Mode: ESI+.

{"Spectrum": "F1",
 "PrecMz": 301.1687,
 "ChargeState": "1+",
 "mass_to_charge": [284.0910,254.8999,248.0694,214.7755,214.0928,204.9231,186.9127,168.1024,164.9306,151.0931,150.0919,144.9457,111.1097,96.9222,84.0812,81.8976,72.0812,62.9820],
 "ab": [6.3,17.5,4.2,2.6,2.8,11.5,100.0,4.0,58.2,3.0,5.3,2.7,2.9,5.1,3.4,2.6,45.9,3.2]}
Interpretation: Small ions: 150.0919 C9H12NO+, 72.0812 C4H10N+. The spectrum may be mixed. RT 36 s. Collision energy 35.

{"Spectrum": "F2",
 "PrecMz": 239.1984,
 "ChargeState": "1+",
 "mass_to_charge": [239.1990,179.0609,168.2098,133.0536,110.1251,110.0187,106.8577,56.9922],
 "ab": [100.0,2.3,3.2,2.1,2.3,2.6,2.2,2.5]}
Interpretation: Tentative composition C13H28NaO2+. This ion alone may not settle the call. RT 36 s. Collision energy 35.

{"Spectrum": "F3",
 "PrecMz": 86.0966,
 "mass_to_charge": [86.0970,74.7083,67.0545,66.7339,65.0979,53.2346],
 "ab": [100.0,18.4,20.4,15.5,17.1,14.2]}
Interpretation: The ion is C5H12N+. This ion alone may not settle the call. RT 36 s. Collision energy 35.

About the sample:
Species: Vibrio cholerae
MS platform: Thermo Fusion Orbitrap
Material: bacterial cells
Method: rp pos
Strain: N16961 background
This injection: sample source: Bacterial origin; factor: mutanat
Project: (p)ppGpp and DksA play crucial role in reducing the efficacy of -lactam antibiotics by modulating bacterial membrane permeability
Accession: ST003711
